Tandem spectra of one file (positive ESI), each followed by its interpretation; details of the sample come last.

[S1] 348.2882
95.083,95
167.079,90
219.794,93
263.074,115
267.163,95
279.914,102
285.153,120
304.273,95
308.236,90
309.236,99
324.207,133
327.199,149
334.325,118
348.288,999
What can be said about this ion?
Tentative composition C22H38NO2+. A better scan would help confirm this. Retention time: 7.1 min.

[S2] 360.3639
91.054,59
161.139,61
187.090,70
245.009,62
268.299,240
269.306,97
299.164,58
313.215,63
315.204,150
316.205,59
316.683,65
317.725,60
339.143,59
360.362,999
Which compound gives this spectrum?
Tentatively Cetalkonium, CCCCCCCCCCCCCCCC[N+](C)(C)Cc1ccccc1 or a related isomer (C25H46N, [M]+). Retention time: 6.9 min.

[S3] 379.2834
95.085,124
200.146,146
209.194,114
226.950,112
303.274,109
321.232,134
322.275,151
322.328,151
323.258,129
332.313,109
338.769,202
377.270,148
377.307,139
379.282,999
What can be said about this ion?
Tentative composition C21H40NaO4+. This ion alone may not settle the call. Retention time: 7.5 min.

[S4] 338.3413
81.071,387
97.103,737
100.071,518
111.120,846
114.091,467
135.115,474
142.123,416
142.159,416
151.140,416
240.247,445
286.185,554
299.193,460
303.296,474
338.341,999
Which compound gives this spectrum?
Tentative composition C22H44NO+. A better scan would help confirm this. Much of the strong signal is not assigned to this ion. Retention time: 7.3 min.

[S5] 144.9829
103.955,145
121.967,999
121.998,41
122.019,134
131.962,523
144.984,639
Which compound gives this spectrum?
Likely chromium adduct ion: CrC2H7NO3+. Retention time: 7.0 min.

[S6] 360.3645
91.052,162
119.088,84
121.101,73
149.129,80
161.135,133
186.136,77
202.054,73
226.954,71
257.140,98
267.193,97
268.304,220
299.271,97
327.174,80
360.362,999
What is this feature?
Tentative composition C25H46N+. Retention time: 6.9 min.

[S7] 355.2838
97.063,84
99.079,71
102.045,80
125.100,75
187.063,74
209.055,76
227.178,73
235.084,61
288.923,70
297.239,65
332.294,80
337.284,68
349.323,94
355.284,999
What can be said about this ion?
Tentative composition C21H39O4+. A better scan would help confirm this. Retention time: 6.8 min.

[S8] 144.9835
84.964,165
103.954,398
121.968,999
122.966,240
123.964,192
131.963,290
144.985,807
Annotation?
Tentative composition C5H2N2NaS+. A better scan would help confirm this. Much of the strong signal is not assigned to this ion. Retention time: 7.3 min.

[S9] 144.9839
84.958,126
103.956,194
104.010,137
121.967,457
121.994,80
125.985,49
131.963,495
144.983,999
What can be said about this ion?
Likely chromium adduct ion: CrC2H7NO3+. Retention time: 7.3 min.

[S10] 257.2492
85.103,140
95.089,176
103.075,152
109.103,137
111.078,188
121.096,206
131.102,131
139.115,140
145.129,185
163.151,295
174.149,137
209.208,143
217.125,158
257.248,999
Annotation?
Tentative composition C16H33O2+. Retention time: 7.9 min.

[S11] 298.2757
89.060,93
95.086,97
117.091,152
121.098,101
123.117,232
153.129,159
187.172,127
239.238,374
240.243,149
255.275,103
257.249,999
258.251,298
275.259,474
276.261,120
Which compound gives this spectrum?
Peaks explained: 257.249 C16H33O2+, 239.238 C16H31O+, 123.117 C9H15+. Tentative composition C18H36NO2+. Retention time: 7.8 min.

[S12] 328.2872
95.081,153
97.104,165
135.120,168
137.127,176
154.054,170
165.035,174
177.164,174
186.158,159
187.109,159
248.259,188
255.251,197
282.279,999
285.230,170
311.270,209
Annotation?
Fragment formulas: 282.279 C18H36NO+, 177.164 C13H21+. Tentative composition C19H38NO3+. Much of the strong signal is not assigned to this ion. Retention time: 6.8 min.

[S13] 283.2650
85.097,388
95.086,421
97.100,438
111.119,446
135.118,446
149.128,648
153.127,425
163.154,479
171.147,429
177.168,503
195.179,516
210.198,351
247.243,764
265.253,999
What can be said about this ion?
Neutral losses: 2 H2O to 247.243. Tentative composition C18H35O2+. Much of the strong signal is not assigned to this ion. Retention time: 8.0 min.

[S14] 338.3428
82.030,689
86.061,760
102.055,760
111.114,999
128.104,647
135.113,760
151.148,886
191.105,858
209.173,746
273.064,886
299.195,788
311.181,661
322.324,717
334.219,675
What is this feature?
Tentative composition C22H44NO+. A better scan would help confirm this. Much of the strong signal is not assigned to this ion. Retention time: 7.4 min.

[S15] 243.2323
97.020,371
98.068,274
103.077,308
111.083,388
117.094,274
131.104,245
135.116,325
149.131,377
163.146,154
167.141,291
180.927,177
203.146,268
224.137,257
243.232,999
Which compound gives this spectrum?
Tentative composition C15H31O2+. Much of the strong signal is not assigned to this ion. Retention time: 7.5 min.

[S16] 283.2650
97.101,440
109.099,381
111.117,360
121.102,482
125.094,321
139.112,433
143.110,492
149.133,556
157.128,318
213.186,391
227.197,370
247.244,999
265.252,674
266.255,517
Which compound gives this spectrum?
Neutral losses: 2 H2O to 247.244. Assigned ions: 265.252 C18H33O+, 247.244 C18H31+, 149.133 C11H17+. C18H35O2+; most likely C18H34O2 as [M+H]+. No structure assigned. Retention time: 7.9 min.

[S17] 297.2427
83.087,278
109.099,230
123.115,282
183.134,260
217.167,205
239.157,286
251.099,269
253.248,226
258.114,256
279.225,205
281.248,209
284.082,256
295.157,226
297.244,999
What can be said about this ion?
Fragments: 123.115 C9H15+, 83.087 C6H11+. Tentative composition C18H33O3+. Much of the strong signal is not assigned to this ion. Retention time: 6.8 min.

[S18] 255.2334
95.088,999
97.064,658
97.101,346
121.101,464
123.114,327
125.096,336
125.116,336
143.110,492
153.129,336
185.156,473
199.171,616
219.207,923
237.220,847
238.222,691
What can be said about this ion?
Neutral losses: C4H8 to 199.171. Tentative composition C16H31O2+. Much of the strong signal is not assigned to this ion. Retention time: 7.4 min.

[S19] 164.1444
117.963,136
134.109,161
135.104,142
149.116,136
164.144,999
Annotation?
Tentative composition C11H18N+. Retention time: 7.7 min.
Possible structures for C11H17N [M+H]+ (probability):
methanidyl-(3-methyl-4-propan-2-ylphenyl)azanium, [CH2-][NH2+]c1ccc(C(C)C)c(C)c1 (0.09)
6-ethyl-N,N-dimethylcyclohepta-1,3,6-trien-1-amine, CCC1=CC(N(C)C)=CC=CC1 (0.04)
2,4,6-triethylpyridine, CCc1cc(CC)nc(CC)c1 (0.03)
none of these (0.84)

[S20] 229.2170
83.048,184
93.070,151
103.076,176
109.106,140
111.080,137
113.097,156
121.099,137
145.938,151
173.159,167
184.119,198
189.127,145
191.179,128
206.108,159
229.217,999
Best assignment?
Tentative composition C14H29O2+. A better scan would help confirm this. Retention time: 7.1 min.

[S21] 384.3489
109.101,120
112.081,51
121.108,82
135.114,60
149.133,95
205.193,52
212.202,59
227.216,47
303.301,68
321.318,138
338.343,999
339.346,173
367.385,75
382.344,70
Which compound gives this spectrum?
Neutral losses: CH2O2 to 338.343. Tentative composition C23H46NO3+. Retention time: 8.0 min.
Possible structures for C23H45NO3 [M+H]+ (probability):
5-(octadecylamino)-5-oxopentanoic acid, CCCCCCCCCCCCCCCCCCNC(=O)CCCC(=O)O (0.10)
none of these (0.90)

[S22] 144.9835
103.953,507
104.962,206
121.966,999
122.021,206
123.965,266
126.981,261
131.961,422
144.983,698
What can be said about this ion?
Tentative composition C5H2N2NaS+. A better scan would help confirm this. Much of the strong signal is not assigned to this ion. Retention time: 7.0 min.

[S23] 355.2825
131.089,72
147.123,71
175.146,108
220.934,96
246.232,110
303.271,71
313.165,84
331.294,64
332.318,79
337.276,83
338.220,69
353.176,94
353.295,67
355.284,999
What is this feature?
Neutral losses: H2O to 337.276. Ion formula C21H39O4+; adduct and structure open. A better scan would help confirm this. Retention time: 7.1 min.

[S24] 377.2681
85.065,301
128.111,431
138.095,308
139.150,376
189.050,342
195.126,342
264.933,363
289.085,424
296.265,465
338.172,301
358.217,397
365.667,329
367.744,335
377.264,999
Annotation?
Tentative composition C21H38NaO4+. This ion alone may not settle the call. Much of the strong signal is not assigned to this ion. Retention time: 7.0 min.

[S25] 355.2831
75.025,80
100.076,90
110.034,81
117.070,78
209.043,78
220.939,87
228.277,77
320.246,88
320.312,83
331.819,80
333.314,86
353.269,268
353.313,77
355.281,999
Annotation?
Tentative composition C21H39O4+. A better scan would help confirm this. Retention time: 7.2 min.

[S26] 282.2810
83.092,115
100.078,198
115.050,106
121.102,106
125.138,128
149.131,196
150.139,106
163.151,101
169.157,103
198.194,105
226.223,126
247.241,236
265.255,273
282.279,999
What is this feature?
Neutral losses: NH3 to 265.255. A weak lead: FA 18:1 amide, C18H35NO, [M+H]+. Retention time: 7.5 min.

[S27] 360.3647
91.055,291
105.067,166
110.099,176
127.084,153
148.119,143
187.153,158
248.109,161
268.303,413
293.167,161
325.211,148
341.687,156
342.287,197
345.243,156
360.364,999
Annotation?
Tentatively Cetalkonium, CCCCCCCCCCCCCCCC[N+](C)(C)Cc1ccccc1 or a related isomer (C25H46N, [M]+). Much of the strong signal is not assigned to this ion. Retention time: 6.9 min.

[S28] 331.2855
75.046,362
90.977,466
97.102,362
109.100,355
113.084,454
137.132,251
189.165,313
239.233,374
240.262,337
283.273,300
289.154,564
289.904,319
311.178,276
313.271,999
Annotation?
Tentative composition C19H39O4+. Much of the strong signal is not assigned to this ion. Retention time: 7.2 min.

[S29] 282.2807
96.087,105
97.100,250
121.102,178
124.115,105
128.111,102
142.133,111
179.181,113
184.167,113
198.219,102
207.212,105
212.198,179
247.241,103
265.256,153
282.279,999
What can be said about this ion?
Neutral losses: NH3 to 265.256. Assigned ions: 184.167 C11H22NO+, 179.181 C13H23+, 121.102 C9H13+, 97.100 C7H13+. Ion formula C18H36NO+; adduct and structure open. Retention time: 7.4 min.

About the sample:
Source: Homo sapiens
Mass spectrometer: maXis
This injection: time: 4 months after first collection (Time2); extract: ethanol-water (1:1); material: phone surface swab; method: maXis Impact, ESI positive
Data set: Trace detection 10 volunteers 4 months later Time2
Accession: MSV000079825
